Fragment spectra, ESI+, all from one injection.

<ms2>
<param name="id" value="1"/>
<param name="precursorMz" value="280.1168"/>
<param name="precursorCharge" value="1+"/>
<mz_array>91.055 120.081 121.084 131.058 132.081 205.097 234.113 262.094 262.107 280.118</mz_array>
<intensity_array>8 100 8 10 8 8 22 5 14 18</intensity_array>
<annotation>"C7H7+" "C8H10N+" "" "" "C9H10N+" "" "C13H16NO3+" "" "C14H16NO4+" "C14H18NO5+ (precursor)"</annotation>
</ms2>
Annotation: Best ion formula, uncertain: C14H18NO5+. Estimated probability 0.59. It comes off at 0.6 min.

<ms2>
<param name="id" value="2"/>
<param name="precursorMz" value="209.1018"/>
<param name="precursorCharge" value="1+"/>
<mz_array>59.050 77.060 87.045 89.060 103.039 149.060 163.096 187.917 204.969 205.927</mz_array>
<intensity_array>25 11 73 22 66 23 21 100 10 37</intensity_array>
<annotation>"C3H7O+" "C3H9O2+" "C4H7O2+" "C4H9O2+" "C4H7O3+" "" "C7H15O4+" "" "" ""</annotation>
</ms2>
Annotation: The ion is C8H17O6+. Estimated probability 0.92. It comes off at 0.6 min.

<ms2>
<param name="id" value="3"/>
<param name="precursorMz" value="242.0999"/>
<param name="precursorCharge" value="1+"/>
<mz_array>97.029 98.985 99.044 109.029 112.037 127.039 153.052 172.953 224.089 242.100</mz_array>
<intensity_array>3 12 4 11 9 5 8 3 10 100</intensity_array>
<annotation>"C5H5O2+" "" "C5H7O2+" "C6H5O2+" "C3H7NNaO2+" "C6H7O3+" "C6H10NaO3+" "" "C9H15NNaO4+" "C9H17NNaO5+ (precursor)"</annotation>
</ms2>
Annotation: [M+Na]+ of C9H17NO5, probably pantothenic acid, CC(C)(CO)C(O)C(=O)NCCC(=O)O. Estimated probability 0.78. It comes off at 0.6 min.
Candidates for C9H17NO5 [M+Na]+, with the chance of each: 0.78 pantothenic acid, CC(C)(CO)C(O)C(=O)NCCC(=O)O; 0.22 something else

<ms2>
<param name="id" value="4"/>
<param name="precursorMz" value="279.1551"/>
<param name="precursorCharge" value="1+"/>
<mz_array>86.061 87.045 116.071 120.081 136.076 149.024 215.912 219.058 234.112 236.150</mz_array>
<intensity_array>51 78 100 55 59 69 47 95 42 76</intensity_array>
<annotation>"C4H8NO+" "C4H7O2+" "C5H10NO2+" "C8H10N+" "C8H10NO+" "C8H5O3+" "" "" "" "C10H22NO5+"</annotation>
</ms2>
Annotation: Best ion formula, uncertain: C11H23N2O6+. Class: Carboxylic acids and derivatives. A better scan would help confirm this. Estimated probability 0.81. It comes off at 0.7 min.

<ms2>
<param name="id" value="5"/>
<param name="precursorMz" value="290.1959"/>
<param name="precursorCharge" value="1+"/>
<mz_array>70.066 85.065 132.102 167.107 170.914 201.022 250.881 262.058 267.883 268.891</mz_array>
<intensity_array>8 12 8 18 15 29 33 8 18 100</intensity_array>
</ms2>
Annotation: Small ions: 85.065 C5H9O+. It comes off at 1.1 min.

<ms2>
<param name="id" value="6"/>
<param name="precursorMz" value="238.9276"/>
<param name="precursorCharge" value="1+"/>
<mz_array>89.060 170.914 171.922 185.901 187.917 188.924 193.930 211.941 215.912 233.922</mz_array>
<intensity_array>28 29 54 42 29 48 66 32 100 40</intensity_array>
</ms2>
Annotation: Reads as inorganic or metal-containing ion. Estimated probability 0.80. It comes off at 1.1 min.

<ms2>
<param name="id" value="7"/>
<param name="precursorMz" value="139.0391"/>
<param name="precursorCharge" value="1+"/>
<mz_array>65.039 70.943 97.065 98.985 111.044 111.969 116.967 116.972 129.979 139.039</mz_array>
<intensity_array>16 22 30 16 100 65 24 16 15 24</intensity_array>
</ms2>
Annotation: C7H7O3+; most likely C7H6O3 as [M+H]+. No structure assigned. It comes off at 1.3 min.

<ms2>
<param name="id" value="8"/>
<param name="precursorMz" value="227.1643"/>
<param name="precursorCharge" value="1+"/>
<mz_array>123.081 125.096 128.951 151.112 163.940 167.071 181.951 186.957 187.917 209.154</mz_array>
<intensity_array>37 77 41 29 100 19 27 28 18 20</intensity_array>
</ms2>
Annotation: C13H23O3+; most likely C13H22O3 as [M+H]+. No structure assigned. It comes off at 2.0 min.

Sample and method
Source: Homo sapiens
MS platform: Q Exactive
Study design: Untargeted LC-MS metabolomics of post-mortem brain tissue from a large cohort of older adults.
This injection: material: brain tissue
Dataset: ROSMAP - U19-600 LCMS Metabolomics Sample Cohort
Keywords: brain
